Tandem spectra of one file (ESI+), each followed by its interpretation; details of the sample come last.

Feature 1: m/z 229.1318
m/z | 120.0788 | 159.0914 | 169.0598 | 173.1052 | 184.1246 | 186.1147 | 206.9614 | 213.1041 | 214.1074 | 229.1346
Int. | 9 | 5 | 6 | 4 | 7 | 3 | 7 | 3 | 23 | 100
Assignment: Tentatively Aureusimine B, CC(C)c1ncc(Cc2ccccc2)[nH]c1=O (C14H16N2O, [M+H]+). A better scan would help confirm this. Confidence 0.61. Retention 246 s.
Fragment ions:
- 120.0788: C8H10N+ loss of C6H7NO
- 159.0914: C10H11N2+ loss of C4H6O
- 173.1052: C11H13N2+ loss of C3H4O
- 229.1346: precursor
Candidates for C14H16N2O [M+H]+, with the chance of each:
- Aureusimine B, CC(C)c1ncc(Cc2ccccc2)[nH]c1=O 0.61
- not listed 0.39

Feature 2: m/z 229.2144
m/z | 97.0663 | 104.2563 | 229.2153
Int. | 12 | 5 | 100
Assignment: C14H29O2+; most likely C14H28O2 as [M+H]+. No structure assigned. Class: Fatty Acyls. A better scan would help confirm this. Confidence 0.90. Retention 420 s.
Fragment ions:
- 97.0663: C6H9O+ loss of C8H20O
- 229.2153: precursor
Candidates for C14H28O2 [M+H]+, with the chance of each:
- Ethyl dodecanoate, CCCCCCCCCCCC(=O)OCC 0.40
- Myristic acid, CCCCCCCCCCCCCC(=O)O 0.07
- Dodecyl acetate, CCCCCCCCCCCCOC(C)=O 0.06
- not listed 0.47

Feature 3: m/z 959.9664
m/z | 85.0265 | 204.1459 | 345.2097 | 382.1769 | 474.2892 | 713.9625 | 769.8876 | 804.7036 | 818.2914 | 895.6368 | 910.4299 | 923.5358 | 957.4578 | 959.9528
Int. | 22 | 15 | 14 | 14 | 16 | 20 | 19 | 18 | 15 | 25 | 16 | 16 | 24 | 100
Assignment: No confident formula. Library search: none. Retention 250 s.

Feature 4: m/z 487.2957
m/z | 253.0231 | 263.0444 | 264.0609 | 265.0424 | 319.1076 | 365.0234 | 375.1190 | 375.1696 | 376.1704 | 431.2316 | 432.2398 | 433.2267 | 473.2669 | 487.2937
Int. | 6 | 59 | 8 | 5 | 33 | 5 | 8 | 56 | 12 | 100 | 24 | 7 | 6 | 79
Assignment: Tentatively CC(C)(C)c1cc2c(c(C(C)(C)C)c1)OP(=O)(O)Oc1c(cc(C(C)(C)C)cc1C(C)(C)C)C2 (C29H43O4P, [M+H]+). Class: Organic phosphoric acids and derivatives. Confidence 0.54. Retention 412 s.
Fragment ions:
- 263.0444: C13H12O4P+
- 319.1076: C17H20O4P+ loss of C12H24
- 375.1696: C21H28O4P+ loss of C8H16
- 431.2316: C25H36O4P+ loss of C4H8
- 487.2937: precursor
Candidates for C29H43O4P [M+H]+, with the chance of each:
- CC(C)(C)c1cc2c(c(C(C)(C)C)c1)OP(=O)(O)Oc1c(cc(C(C)(C)C)cc1C(C)(C)C)C2 0.54
- COP1(=O)Oc2c(cc(C(C)(C)C)cc2C(C)(C)C)-c2cc(C(C)(C)C)cc(C(C)(C)C)c2O1 0.03
- CC(C)(C)c1cc(C(C)(C)C)c2cc1Cc1cc(c(C(C)(C)C)cc1C(C)(C)C)OP(=O)(O)O2 0.03
- not listed 0.40

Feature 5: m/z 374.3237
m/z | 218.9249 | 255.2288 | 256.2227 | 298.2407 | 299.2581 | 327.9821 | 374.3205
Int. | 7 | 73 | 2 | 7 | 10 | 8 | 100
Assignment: Ion formula probably C21H44NO4+. A better scan would help confirm this. Confidence 0.71. Retention 337 s.
Fragment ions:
- 255.2288: C16H31O2+ loss of C5H13NO2
- 299.2581: C18H35O3+ loss of C3H9NO

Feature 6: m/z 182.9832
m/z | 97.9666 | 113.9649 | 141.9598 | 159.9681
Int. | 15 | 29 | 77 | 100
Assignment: Likely inorganic or metal-containing ion. Confidence 0.80. Retention 241 s.

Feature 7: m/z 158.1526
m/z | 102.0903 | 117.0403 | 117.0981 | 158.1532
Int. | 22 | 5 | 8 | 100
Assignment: C9H20NO+; most likely C9H19NO as [M+H]+. No structure assigned. Confidence 0.83. Retention 263 s.
Fragment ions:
- 102.0903: C5H12NO+ loss of C4H8
- 158.1532: precursor

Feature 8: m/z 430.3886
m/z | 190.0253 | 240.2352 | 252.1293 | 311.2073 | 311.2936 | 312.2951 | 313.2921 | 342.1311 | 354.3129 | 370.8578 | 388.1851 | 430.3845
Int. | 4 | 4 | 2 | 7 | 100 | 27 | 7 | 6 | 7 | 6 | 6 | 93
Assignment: Tentatively bis(2-hydroxyethyl)-methyl-(2-octadecanoyloxyethyl)azanium, CCCCCCCCCCCCCCCCCC(=O)OCC[N+](C)(CCO)CCO or a related isomer (C25H52NO4, [M]+). Confidence 0.59. Retention 418 s.
Fragment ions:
- 311.2936: C20H39O2+ loss of C5H13NO2
- 430.3845: precursor
Candidates, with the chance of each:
- bis(2-hydroxyethyl)-methyl-(2-octadecanoyloxyethyl)azanium, CCCCCCCCCCCCCCCCCC(=O)OCC[N+](C)(CCO)CCO as [M]+ 0.59
- 2-(2-prop-2-enoxyethoxy)ethyl octadecanoate, C=CCOCCOCCOC(=O)CCCCCCCCCCCCCCCCC as [M+NH4]+ 0.04
- 2-[2-[2-(methylamino)ethoxy]ethoxy]ethyl octadecanoate, CCCCCCCCCCCCCCCCCC(=O)OCCOCCOCCNC as [M+H]+ 0.03
- not listed 0.34

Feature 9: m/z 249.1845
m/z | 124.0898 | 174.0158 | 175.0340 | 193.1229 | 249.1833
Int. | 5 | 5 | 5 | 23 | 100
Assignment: Ion formula probably C16H25O2+. Confidence 0.62. Retention 357 s.
Fragment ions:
- 193.1229: C12H17O2+ loss of C4H8
- 249.1833: precursor

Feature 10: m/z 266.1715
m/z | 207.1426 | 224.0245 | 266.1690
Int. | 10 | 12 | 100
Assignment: Ion formula C13H25NNaO3+; adduct and structure open. This ion alone may not settle the call. Retention 245 s.

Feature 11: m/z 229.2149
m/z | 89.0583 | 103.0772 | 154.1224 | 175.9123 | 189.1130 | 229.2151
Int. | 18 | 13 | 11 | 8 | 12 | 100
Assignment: C14H29O2+; most likely C14H28O2 as [M+H]+. No structure assigned. Retention 420 s.

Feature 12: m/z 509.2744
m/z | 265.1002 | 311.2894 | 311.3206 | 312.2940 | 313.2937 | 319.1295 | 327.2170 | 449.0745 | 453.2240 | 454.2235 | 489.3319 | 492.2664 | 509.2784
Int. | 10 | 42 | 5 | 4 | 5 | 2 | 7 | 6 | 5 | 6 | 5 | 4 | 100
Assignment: Ion formula probably C29H43NaO4P+. This ion alone may not settle the call. Retention 413 s.

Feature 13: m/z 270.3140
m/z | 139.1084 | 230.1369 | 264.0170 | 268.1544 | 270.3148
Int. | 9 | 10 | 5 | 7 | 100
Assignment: Ion formula probably C18H40N+. Retention 409 s.

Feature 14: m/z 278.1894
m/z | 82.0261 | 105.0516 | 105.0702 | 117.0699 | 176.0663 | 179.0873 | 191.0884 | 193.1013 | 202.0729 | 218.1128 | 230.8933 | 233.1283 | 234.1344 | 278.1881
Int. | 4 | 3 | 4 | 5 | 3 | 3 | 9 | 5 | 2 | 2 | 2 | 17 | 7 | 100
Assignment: Ion formula C20H24N+; adduct and structure open. Retention 250 s.

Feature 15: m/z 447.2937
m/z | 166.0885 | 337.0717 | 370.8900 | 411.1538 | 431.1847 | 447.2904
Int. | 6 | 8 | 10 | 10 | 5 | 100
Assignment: Ion formula probably C21H44NaO8+. This ion alone may not settle the call. Retention 245 s.

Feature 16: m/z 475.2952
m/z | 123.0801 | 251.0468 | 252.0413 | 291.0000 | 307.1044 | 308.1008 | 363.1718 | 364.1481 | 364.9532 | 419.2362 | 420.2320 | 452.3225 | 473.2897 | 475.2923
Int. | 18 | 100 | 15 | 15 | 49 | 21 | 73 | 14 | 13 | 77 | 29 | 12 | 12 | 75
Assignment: Tentatively bis(2,4-ditert-butylphenyl) hydrogen phosphate, CC(C)(C)c1ccc(OP(=O)(O)Oc2ccc(C(C)(C)C)cc2C(C)(C)C)c(C(C)(C)C)c1 (C28H43O4P, [M+H]+). A better scan would help confirm this. Confidence 0.53. Retention 430 s.
Fragment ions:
- 123.0801: C8H11O+
- 363.1718: C20H28O4P+ loss of C8H16
- 419.2362: C24H36O4P+ loss of C4H8
Candidates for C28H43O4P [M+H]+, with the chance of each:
- bis(2,4-ditert-butylphenyl) hydrogen phosphate, CC(C)(C)c1ccc(OP(=O)(O)Oc2ccc(C(C)(C)C)cc2C(C)(C)C)c(C(C)(C)C)c1 0.53
- bis(3,5-ditert-butylphenyl) hydrogen phosphate, CC(C)(C)c1cc(OP(=O)(O)Oc2cc(C(C)(C)C)cc(C(C)(C)C)c2)cc(C(C)(C)C)c1 0.03
- not listed 0.44

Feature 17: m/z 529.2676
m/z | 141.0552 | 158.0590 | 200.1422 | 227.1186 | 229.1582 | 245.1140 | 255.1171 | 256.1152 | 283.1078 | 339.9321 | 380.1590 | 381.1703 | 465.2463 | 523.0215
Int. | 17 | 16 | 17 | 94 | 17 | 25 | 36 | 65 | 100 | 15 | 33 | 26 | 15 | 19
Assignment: Ion formula probably C27H37N4O7+. This ion alone may not settle the call. Confidence 0.51. Retention 233 s.
Fragment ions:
- 141.0552: C7H9O3+
- 158.0590: C10H8NO+
- 200.1422: C14H18N+
- 227.1186: C14H15N2O+
- 229.1582: C16H21O+
- 465.2463: C26H33N4O4+ loss of CH2O2 + H2O

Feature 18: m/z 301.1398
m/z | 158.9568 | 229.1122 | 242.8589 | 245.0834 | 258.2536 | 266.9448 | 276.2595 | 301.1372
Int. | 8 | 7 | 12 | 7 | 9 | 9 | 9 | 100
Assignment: Ion formula probably C16H22NaO4+. A better scan would help confirm this. Retention 378 s.

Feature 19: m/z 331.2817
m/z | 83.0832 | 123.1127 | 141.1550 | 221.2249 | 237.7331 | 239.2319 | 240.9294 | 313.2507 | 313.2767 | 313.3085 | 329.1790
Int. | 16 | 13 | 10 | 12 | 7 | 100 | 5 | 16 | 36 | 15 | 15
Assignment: Ion formula probably C19H39O4+. Much of the strong signal is not assigned to this ion. Retention 431 s.

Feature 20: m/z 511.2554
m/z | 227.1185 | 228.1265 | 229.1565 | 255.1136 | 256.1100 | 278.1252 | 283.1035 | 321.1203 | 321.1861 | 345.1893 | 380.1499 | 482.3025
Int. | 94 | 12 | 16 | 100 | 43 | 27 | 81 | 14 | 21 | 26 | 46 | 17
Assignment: Ion formula probably C27H35N4O6+. Confidence 0.64. Retention 234 s.
Fragment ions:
- 227.1185: C14H15N2O+
- 229.1565: C16H21O+
- 321.1861: C22H25O2+ loss of C5H10N4O4
- 345.1893: C18H25N4O3+ loss of C9H10O3
- 380.1499: C22H22NO5+ loss of C5H13N3O

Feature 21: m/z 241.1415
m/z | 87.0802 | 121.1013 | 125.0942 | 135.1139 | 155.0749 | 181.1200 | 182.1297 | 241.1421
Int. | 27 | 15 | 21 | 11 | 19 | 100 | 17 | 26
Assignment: Neutral losses: C2H4O2 to 181.1200. Fragments with one fitting formula: 121.1013 C9H13+. Candidate ion formulas, none certain: C13H21O4+ 0.33. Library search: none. Retention 299 s.

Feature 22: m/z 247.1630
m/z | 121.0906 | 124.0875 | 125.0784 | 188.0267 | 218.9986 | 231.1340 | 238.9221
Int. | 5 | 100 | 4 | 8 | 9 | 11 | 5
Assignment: Ion formula probably C12H19N6+. A better scan would help confirm this. Confidence 0.82. Retention 401 s.
Fragment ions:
- 124.0875: C6H10N3+ loss of C6H9N3
- 231.1340: C11H15N6+ loss of CH4

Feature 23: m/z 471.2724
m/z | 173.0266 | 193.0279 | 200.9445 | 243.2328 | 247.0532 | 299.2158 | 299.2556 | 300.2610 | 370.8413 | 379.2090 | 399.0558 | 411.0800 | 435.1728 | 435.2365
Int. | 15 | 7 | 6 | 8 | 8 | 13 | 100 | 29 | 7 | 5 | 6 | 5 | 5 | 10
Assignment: Likely the lipid LPG 15:0 (C21H43O9P, [M+H]+). Confidence 0.77. Retention 337 s.
Fragment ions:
- 243.2328: C15H31O2+
- 299.2556: C18H35O3+ loss of C3H9O6P

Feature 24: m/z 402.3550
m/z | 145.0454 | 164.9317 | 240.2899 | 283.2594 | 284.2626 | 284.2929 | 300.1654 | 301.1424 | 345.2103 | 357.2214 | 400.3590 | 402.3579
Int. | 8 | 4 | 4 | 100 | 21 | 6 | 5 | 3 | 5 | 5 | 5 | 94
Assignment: Tentatively 2-hexadecanoyloxyethyl-bis(2-hydroxyethyl)-methylazanium, CCCCCCCCCCCCCCCC(=O)OCC[N+](C)(CCO)CCO or a related isomer (C23H48NO4, [M]+). A better scan would help confirm this. Confidence 0.64. Retention 377 s.
Fragment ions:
- 283.2594: C18H35O2+ loss of C5H13NO2
- 284.2929: C18H38NO+ loss of C5H10O3
- 402.3579: precursor
Candidates, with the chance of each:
- 2-hexadecanoyloxyethyl-bis(2-hydroxyethyl)-methylazanium, CCCCCCCCCCCCCCCC(=O)OCC[N+](C)(CCO)CCO as [M]+ 0.64
- 2-[2-[2-(methylamino)ethoxy]ethoxy]ethyl hexadecanoate, CCCCCCCCCCCCCCCC(=O)OCCOCCOCCNC as [M+H]+ 0.03
- not listed 0.33

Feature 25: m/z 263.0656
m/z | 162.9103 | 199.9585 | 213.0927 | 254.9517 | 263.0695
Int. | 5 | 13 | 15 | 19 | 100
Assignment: Ion formula C15H12NaO3+; adduct and structure open. This ion alone may not settle the call. Retention 288 s.

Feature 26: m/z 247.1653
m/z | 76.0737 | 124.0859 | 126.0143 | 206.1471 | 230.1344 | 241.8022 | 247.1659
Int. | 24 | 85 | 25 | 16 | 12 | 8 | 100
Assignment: Ion formula C12H19N6+; adduct and structure open. A better scan would help confirm this. Confidence 0.94. Retention 436 s.
Fragment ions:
- 124.0859: C6H10N3+ loss of C6H9N3
- 247.1659: precursor

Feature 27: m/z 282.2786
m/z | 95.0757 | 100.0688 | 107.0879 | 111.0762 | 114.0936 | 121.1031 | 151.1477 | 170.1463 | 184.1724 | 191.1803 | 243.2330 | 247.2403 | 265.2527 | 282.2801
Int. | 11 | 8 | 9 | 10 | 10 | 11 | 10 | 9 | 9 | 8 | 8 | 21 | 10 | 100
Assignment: Ion formula probably C18H36NO+. Retention 434 s.

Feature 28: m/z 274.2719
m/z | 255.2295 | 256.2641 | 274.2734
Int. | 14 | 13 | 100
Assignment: Ion formula C16H36NO2+; adduct and structure open. A better scan would help confirm this. Retention 284 s.

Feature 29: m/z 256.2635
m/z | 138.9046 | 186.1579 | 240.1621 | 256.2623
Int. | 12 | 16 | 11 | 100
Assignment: Ion formula probably C16H34NO+. Retention 426 s.

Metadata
Source: Staphylococcus aureus
Instrument: maXis
Extract: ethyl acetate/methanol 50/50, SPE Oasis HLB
Material: bacterial isolate extract
Clinical group: atopic dermatitis
Data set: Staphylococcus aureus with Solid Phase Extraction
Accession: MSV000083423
